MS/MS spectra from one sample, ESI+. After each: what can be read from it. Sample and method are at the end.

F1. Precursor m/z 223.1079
m/z:120.0811; RelativeIntensity:100; id:C8H10N+ | m/z:166.0865; RelativeIntensity:58; id:C9H12NO2+ (C2H3NO lost) | m/z:177.1026; RelativeIntensity:26; id:C10H13N2O+ (CH2O2 lost) | m/z:155.9749; RelativeIntensity:20
m/z:200.9730; RelativeIntensity:18 | m/z:121.0844; RelativeIntensity:13 | m/z:112.1122; RelativeIntensity:12 | m/z:177.9567; RelativeIntensity:11
m/z:141.9591; RelativeIntensity:11 | m/z:156.9828; RelativeIntensity:8 | m/z:93.0701; RelativeIntensity:8; id:C7H9+ | m/z:113.9641; RelativeIntensity:8
m/z:137.9648; RelativeIntensity:7 | m/z:159.9694; RelativeIntensity:7
Annotation: Likely Glycyl-phenylalanine, NCC(=O)NC(Cc1ccccc1)C(=O)O or a close isomer (C11H14N2O3, [M+H]+). Class: Carboxylic acids and derivatives. Observed at 0.9 min.
Structure candidates for C11H14N2O3 [M+H]+, most likely first: Glycyl-phenylalanine, NCC(=O)NC(Cc1ccccc1)C(=O)O 0.86; not listed 0.14

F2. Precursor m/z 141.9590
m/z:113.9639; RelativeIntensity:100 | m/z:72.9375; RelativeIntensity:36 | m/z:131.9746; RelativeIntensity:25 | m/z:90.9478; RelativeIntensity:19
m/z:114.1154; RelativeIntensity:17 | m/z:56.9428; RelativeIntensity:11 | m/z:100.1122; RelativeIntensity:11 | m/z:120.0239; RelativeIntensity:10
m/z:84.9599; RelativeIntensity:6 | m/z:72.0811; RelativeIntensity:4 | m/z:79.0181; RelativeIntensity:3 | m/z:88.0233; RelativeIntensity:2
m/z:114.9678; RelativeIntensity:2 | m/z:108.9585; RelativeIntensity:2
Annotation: Reads as inorganic or metal-containing ion. Observed at 0.8 min.

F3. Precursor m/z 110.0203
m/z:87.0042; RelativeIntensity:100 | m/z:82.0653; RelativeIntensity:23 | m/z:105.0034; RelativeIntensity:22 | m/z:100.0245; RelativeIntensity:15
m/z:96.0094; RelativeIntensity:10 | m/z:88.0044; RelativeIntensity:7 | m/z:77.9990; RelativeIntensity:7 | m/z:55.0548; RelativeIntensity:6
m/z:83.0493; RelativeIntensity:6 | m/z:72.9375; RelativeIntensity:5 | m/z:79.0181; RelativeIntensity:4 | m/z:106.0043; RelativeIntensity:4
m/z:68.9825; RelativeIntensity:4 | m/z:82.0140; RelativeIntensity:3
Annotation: Likely magnesium adduct ion: MgC2H4N3O+. Observed at 0.8 min.

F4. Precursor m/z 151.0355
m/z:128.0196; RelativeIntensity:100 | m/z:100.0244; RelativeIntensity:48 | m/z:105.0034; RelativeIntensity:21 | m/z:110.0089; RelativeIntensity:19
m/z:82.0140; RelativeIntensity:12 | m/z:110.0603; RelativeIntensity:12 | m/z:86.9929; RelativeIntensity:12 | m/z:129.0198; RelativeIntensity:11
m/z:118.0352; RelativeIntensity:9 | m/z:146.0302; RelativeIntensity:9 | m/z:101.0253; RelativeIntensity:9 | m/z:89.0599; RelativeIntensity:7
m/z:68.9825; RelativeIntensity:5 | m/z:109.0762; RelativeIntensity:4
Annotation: Likely magnesium adduct ion: MgC5H7N2O2+. Observed at 0.9 min.

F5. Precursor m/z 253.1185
m/z:166.0865; RelativeIntensity:100; id:C9H12NO2+ (C3H5NO2 lost) | m/z:175.1235; RelativeIntensity:96; id:C11H15N2+ (CH2O4 lost) | m/z:120.0811; RelativeIntensity:88; id:C8H10N+ | m/z:148.1124; RelativeIntensity:78; id:C10H14N+
m/z:60.0449; RelativeIntensity:63; id:C2H6NO+ | m/z:207.1131; RelativeIntensity:31; id:C11H15N2O2+ (CH2O2 lost) | m/z:87.0442; RelativeIntensity:20; id:C4H7O2+ | m/z:253.1182; RelativeIntensity:15; id:precursor
m/z:84.0811; RelativeIntensity:13; id:C5H10N+ | m/z:219.1128; RelativeIntensity:12 | m/z:236.1758; RelativeIntensity:11 | m/z:167.0894; RelativeIntensity:11
m/z:90.9767; RelativeIntensity:10 | m/z:158.0966; RelativeIntensity:10; id:C11H12N+ (CH5NO4 lost)
Annotation: Likely Ser-phe, NC(CO)C(=O)NC(Cc1ccccc1)C(=O)O or a close isomer (C12H16N2O4, [M+H]+). Class: Carboxylic acids and derivatives. Observed at 0.8 min.
Structure candidates for C12H16N2O4 [M+H]+, most likely first: Ser-phe, NC(CO)C(=O)NC(Cc1ccccc1)C(=O)O 0.78; not listed 0.22

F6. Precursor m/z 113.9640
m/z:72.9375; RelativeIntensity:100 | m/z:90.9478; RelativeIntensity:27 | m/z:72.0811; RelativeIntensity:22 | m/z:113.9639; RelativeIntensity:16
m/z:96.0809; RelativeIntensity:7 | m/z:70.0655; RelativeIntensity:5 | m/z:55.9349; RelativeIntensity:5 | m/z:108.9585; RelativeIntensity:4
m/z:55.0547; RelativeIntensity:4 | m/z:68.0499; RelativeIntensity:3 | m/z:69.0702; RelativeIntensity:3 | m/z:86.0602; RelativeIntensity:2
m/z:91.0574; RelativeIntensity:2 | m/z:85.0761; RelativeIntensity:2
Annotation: Likely iron adduct ion: FeC2H4NO+. Observed at 0.9 min.

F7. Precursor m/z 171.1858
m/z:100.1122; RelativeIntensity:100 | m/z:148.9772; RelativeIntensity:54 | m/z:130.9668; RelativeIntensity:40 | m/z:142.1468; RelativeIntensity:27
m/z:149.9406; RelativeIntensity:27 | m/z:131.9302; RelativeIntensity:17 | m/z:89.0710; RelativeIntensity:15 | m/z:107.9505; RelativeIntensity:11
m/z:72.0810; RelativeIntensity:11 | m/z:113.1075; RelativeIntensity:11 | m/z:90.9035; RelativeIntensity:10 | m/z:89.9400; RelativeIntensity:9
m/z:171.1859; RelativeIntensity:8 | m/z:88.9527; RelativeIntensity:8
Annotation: Composition C10H23N2+; not identified further. This scan alone may not settle the call. Much of the strong signal is not assigned to this ion. Observed at 1.0 min.

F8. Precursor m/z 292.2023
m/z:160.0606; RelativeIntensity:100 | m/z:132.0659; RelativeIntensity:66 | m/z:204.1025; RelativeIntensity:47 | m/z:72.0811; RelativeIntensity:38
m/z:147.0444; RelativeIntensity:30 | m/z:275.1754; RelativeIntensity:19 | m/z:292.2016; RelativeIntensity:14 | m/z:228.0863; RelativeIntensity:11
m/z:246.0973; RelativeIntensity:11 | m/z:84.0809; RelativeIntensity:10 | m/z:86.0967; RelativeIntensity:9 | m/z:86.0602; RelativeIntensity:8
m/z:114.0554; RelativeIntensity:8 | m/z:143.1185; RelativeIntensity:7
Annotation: Tentative composition C16H26N3O2+. Much of the strong signal is not assigned to this ion. Observed at 0.8 min.

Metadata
Species: Mus musculus
Instrument: Q Exactive
This injection: material: feces; treatment: mono-colonized with Clostridium sporogenes
Data set: Mono-Colonized GF Reporter Mice
